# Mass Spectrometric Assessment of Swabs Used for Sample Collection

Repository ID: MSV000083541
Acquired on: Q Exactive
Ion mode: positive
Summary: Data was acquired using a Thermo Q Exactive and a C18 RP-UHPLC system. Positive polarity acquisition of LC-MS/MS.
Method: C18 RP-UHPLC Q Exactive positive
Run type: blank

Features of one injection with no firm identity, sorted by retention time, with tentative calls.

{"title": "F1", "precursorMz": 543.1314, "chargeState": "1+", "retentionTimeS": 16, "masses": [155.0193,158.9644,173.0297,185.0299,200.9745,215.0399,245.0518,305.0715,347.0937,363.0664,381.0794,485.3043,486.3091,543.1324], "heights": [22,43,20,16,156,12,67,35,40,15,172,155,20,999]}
Composition C21H28NaO15+; not identified further. A better scan would help confirm this.

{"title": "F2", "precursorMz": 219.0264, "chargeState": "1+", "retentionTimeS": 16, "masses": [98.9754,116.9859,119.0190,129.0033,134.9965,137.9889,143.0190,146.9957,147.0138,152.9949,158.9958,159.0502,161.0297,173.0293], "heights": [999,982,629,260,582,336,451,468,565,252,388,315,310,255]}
Probably not a sample metabolite as such: calcium adduct ion, CaC3H12N2O5Na+.

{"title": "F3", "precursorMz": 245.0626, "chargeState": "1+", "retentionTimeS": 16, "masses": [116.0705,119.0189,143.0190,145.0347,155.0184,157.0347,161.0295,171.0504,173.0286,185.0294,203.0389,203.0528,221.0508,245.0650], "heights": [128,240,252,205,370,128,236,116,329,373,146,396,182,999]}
Neutral losses: C2H2O to 203.0528. No confident formula. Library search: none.

{"title": "F4", "precursorMz": 429.1373, "chargeState": "1+", "retentionTimeS": 17, "masses": [73.0286,85.0285,97.0283,127.0391,161.0290,191.0391,200.0448,205.0481,255.0174,257.0594,267.0839,272.0654,321.0531,429.1372], "heights": [22,75,47,20,37,91,42,117,20,23,190,107,35,999], "label": ["C3H5O2+","C4H5O2+","C5H5O2+","C6H7O3+","","","","C9H10NaO4+","","","C11H16NaO6+","","","C17H26NaO11+ precursor"]}
[M+Na]+ of C17H26O11; a weak lead is COc1cc(C(O)C(O)CO)cc(OC)c1OC1OC(CO)C(O)C(O)C1O or something close to it. A better scan would help confirm this.
Ranked candidates for C17H26O11 [M+Na]+: 59% COc1cc(C(O)C(O)CO)cc(OC)c1OC1OC(CO)C(O)C(O)C1O | 41% none of these

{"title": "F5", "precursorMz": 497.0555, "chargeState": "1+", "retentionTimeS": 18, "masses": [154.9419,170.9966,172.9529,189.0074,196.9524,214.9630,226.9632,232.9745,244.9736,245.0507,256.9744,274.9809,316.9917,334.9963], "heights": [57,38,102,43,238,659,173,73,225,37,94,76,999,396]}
Likely inorganic or metal-containing ion.

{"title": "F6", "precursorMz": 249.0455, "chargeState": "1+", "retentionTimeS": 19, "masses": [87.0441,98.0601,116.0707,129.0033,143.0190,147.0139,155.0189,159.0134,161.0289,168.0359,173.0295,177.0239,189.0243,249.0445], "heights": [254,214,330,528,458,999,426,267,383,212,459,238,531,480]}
Neutral losses: C2H4O2 to 189.0243. No confident formula. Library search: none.

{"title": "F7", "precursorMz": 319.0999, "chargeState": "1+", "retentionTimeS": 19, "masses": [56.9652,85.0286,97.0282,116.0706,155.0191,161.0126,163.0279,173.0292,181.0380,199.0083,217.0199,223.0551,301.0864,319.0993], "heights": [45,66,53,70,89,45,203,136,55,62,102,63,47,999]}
Probably not a sample metabolite as such: calcium adduct ion, CaC11H23N2O4S+.

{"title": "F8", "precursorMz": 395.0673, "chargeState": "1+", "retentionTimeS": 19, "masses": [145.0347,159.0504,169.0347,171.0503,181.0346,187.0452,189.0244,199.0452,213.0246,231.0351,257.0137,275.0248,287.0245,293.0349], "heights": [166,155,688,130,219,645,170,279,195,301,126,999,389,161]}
Formula candidates: C14H16N2NaO10+ (score 0.13, explains 96%). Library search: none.

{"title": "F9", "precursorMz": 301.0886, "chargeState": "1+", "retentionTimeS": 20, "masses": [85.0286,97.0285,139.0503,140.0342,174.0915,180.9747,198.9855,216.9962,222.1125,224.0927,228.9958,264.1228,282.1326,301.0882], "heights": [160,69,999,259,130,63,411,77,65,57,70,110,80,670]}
Probably not a sample metabolite as such: calcium adduct ion, CaC11H21N2O3S+.

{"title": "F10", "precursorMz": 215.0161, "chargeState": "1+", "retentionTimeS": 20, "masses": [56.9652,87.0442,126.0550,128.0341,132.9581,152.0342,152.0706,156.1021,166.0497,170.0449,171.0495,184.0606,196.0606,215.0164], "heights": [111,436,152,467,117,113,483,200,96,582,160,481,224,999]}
Fragments with one fitting formula: 87.0442 C4H7O2+. No confident formula. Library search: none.

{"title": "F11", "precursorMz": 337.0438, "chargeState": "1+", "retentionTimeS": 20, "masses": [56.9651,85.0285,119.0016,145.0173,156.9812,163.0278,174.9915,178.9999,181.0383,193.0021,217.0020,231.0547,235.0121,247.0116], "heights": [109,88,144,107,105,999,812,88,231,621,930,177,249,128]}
Likely metal adduct ion.

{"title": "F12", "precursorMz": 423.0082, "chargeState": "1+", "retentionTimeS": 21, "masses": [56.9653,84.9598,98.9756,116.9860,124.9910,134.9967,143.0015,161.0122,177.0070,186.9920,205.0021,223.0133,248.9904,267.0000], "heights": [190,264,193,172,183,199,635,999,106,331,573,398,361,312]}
Likely metal adduct ion.

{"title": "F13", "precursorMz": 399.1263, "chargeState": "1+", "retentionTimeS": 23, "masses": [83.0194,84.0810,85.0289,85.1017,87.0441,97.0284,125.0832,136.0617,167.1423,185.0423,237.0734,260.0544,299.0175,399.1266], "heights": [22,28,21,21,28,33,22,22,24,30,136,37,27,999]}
Neutral losses: C6H10O5 to 237.0734. Fragments with one fitting formula: 97.0284 C5H5O2+, 87.0441 C4H7O2+, 85.1017 C6H13+, 85.0289 C4H5O2+, 84.0810 C5H10N+. No confident formula. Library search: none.

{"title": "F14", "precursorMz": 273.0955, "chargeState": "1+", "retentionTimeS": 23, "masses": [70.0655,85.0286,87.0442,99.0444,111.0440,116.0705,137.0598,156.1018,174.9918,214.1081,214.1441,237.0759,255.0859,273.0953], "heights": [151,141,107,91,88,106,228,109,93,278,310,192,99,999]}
Neutral losses: H2O to 255.0859, C6H10O5 to 111.0440. Fragments with one fitting formula: 116.0705 C5H10NO2+, 99.0444 C5H7O2+, 87.0442 C4H7O2+, 85.0286 C4H5O2+, 70.0655 C4H8N+. No confident formula. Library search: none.

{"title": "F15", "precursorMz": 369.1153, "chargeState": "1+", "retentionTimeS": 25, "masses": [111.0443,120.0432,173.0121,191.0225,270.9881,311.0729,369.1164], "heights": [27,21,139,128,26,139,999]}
Composition C15H22NaO9+; not identified further. A better scan would help confirm this.
